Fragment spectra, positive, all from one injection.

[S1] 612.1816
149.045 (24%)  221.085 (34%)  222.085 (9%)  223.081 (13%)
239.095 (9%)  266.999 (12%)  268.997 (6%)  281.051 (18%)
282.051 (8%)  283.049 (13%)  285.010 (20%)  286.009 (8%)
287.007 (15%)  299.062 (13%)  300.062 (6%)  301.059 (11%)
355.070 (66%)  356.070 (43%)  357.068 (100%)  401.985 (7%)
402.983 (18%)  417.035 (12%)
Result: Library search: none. Formula: undetermined. Fragments with one fitting formula: 149.045 C5H9O5+. RT 20.4 min.

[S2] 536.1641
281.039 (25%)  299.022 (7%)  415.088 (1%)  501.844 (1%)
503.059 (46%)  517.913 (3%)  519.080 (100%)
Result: Likely siloxane background ion. A better scan would help confirm this. RT 18.6 min.

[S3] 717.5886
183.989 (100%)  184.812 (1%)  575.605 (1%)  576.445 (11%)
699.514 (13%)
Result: The ion is C40H82N2O6P+. A better scan would help confirm this. RT 19.4 min.

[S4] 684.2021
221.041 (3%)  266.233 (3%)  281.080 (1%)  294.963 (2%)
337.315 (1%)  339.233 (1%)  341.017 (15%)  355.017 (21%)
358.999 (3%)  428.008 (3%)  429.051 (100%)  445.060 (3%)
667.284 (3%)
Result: Likely siloxane background ion. A better scan would help confirm this. RT 21.8 min.

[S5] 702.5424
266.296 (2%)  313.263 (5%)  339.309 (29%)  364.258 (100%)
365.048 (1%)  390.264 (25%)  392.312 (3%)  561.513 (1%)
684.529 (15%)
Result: The ion is C39H77NO7P+. A better scan would help confirm this. RT 21.8 min.

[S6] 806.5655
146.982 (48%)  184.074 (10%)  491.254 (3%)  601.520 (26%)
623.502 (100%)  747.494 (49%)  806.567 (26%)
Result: Fragment formulas: 747.494 C41H73NaO8P+, 601.520 C39H69O4+, 146.982 C2H5NaO4P+. Probably PC 36:3, C44H82NO8P, as [M+Na]+. RT 19.8 min.

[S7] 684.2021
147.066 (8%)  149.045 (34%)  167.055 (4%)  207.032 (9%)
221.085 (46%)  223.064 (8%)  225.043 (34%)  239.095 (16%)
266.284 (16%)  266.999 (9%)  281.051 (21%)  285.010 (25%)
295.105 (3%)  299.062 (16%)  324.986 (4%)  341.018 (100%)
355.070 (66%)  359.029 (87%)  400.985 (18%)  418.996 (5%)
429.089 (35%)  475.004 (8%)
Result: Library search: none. Formula: undetermined. Fragments with one fitting formula: 149.045 C5H9O5+, 147.066 C6H11O4+. RT 21.8 min.

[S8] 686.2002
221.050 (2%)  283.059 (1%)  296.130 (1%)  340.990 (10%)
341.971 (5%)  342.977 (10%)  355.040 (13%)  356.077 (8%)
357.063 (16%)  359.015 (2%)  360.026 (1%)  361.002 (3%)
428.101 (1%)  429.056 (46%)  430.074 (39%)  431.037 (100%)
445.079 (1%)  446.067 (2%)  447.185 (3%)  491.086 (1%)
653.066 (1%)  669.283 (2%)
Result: Likely siloxane background ion. A better scan would help confirm this. RT 21.6 min.

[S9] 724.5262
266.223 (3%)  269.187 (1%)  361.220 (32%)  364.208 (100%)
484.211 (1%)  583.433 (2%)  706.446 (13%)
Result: Ion formula probably C41H75NO7P+. A better scan would help confirm this. RT 20.2 min.

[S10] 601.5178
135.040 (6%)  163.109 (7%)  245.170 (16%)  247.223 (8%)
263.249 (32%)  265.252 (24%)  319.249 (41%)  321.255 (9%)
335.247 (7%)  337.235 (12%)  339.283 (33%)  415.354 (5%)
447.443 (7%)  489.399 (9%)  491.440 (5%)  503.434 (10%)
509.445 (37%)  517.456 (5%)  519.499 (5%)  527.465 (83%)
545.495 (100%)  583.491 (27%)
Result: Ion formula probably C39H69O4+. RT 22.5 min.

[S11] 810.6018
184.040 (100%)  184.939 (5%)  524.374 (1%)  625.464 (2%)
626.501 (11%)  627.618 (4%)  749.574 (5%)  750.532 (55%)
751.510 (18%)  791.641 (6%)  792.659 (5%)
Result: Likely formula C46H84NO8P ([M+H]+, ion C46H85NO8P+). A better scan would help confirm this. RT 21.3 min.

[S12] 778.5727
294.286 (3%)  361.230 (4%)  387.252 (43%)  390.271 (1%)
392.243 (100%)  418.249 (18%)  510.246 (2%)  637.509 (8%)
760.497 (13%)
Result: Ion formula probably C45H81NO7P+. A better scan would help confirm this. RT 21.9 min.

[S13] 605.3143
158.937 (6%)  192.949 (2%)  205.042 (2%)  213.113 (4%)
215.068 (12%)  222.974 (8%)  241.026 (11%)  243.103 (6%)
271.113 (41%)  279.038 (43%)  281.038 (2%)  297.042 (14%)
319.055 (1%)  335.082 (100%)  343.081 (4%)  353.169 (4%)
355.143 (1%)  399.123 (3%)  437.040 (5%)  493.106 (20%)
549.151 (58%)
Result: The ion is C33H51O6P2+. A better scan would help confirm this. RT 20.2 min.

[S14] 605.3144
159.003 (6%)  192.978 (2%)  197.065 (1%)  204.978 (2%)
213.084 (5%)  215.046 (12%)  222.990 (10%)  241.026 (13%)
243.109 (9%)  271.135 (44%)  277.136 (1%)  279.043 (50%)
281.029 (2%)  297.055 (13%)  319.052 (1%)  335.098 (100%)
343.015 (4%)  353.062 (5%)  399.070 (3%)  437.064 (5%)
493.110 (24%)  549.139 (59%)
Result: The ion is C33H51O6P2+. A better scan would help confirm this. RT 20.1 min.

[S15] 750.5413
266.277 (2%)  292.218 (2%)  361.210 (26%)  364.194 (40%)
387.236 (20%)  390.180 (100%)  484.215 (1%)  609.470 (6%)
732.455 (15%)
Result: Probably PE 38:4, C43H78NO8P, as [M+H-H2O]+. RT 20.4 min.

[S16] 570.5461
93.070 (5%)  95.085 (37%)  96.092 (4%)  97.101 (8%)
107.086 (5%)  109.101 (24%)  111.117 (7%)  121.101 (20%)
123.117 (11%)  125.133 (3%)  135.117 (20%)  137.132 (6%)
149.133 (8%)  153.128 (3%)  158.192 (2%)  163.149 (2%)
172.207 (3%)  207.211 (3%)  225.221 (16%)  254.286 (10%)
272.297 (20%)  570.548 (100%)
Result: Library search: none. Formula: undetermined. Fragments with one fitting formula: 135.117 C10H15+, 123.117 C9H15+, 121.101 C9H13+, 109.101 C8H13+, 95.085 C7H11+. RT 20.0 min.

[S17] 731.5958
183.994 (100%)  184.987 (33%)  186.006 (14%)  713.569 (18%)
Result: Ion formula probably C41H82N2O6P+. The selected precursor is its M+2 isotope peak. RT 18.7 min.

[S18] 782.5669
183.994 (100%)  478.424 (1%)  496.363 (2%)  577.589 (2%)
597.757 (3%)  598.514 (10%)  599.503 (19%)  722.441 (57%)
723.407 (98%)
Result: Ion formula probably C44H81NO8P+. A better scan would help confirm this. Some main peaks are unassigned, so the spectrum may be mixed. RT 19.1 min.

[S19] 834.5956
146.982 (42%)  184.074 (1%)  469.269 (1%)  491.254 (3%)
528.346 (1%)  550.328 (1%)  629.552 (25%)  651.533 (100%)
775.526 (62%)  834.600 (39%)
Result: Peaks explained: 775.526 C43H77NaO8P+, 146.982 C2H5NaO4P+. Ion formula probably C46H86NNaO8P+. RT 21.4 min.

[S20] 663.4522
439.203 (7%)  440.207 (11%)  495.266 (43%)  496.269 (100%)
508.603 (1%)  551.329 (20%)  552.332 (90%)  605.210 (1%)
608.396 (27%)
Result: Fragment formulas: 551.329 C34H48O4P+, 495.266 C30H40O4P+. [M+H]+ of C42H63O4P, probably Tris(2,4-di-tert-butylphenyl)phosphate, CC(C)(C)c1ccc(OP(=O)(Oc2ccc(C(C)(C)C)cc2C(C)(C)C)Oc2ccc(C(C)(C)C)cc2C(C)(C)C)c(C(C)(C)C)c1. RT 21.2 min.

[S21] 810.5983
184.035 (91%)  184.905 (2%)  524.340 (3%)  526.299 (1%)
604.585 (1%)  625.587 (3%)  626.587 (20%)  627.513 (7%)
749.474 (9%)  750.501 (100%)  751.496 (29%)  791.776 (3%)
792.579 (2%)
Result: Ion formula probably C46H85NO8P+. A better scan would help confirm this. Some main peaks are unassigned, so the spectrum may be mixed. RT 21.0 min.

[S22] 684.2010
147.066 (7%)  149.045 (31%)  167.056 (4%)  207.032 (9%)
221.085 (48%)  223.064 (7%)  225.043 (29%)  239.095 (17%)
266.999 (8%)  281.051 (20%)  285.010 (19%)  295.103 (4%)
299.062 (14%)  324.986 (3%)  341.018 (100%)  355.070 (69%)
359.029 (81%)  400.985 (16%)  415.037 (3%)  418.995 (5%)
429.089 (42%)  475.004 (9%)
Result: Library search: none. Formula: undetermined. Fragments with one fitting formula: 149.045 C5H9O5+, 147.066 C6H11O4+. RT 21.6 min.

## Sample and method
Sample origin: Homo sapiens
Mass spectrometer: LTQ Velos ETD
Method: LC-MS/MS lipidomics positive mode
Clinical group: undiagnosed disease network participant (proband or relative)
Material: blood plasma
Project: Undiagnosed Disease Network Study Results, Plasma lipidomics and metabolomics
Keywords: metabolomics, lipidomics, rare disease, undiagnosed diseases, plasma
